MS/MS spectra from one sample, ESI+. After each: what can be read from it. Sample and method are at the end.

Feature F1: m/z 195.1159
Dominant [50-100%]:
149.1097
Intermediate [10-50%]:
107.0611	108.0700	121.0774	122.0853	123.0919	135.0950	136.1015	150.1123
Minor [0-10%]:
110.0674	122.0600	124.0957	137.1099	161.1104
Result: Losses from the precursor: CH2O2 to 149.1097. It comes off at 4.6 min.

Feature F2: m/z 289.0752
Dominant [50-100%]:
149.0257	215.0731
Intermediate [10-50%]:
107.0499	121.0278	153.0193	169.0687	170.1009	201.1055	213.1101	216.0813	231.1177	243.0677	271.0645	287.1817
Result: Losses from the precursor: H2O to 271.0645. By mass alone: 107.0499 C7H7O+. It comes off at 4.6 min.

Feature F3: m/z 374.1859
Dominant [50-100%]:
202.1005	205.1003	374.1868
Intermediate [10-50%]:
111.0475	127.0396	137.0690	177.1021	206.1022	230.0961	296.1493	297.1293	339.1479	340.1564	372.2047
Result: Losses from the precursor: H2O + NH3 to 339.1479. By mass alone: 127.0396 C6H7O3+. It comes off at 4.6 min.

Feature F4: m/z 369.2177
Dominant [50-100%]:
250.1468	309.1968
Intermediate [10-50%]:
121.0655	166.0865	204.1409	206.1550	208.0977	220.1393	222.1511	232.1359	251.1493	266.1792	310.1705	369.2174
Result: Tentative composition C22H29N2O3+. Confidence 0.61. It comes off at 4.5 min.
Assigned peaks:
- 121.0655 = C8H9O+
- 166.0865 = C9H12NO2+
- 206.1550 = C13H20NO+
- 208.0977 = C11H14NO3+
- 250.1468 = C17H18N2+•
- 266.1792 = C18H22N2+•
- 309.1968 = C20H25N2O+
- 369.2174 = C22H29N2O3+ precursor

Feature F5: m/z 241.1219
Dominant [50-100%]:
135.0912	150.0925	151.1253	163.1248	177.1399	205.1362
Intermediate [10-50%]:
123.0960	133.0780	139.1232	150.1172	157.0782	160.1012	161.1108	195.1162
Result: Losses from the precursor: CH2O2 to 195.1162. By mass alone: 139.1232 C8H15N2+. It comes off at 4.6 min.

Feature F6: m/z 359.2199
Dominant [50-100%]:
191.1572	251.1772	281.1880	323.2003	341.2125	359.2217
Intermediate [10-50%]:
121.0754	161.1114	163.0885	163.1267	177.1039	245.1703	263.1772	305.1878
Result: Tentative composition C22H31O4+. Much of the strong signal is not assigned to this ion. It comes off at 4.6 min.

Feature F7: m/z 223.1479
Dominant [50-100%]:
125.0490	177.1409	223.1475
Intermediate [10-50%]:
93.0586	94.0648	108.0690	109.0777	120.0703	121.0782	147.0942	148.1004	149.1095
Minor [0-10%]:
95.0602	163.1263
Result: Unknown. It comes off at 4.5 min.

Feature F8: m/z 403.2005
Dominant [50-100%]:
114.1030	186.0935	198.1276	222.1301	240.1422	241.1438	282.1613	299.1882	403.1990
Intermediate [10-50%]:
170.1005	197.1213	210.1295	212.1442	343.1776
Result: Losses from the precursor: C2H4O2 to 343.1776. It comes off at 4.6 min.

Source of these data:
Organism: Solanum tuberosum
Acquired on: maXis Impact
Study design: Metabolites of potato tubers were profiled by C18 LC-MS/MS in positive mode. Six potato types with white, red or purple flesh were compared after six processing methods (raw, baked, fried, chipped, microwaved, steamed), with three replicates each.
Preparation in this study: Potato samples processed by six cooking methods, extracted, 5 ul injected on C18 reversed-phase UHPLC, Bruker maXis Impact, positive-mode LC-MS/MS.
Treatment: Chips
Strain: Mountain Rose
Flesh color: Red
Material: potato tuber
Method: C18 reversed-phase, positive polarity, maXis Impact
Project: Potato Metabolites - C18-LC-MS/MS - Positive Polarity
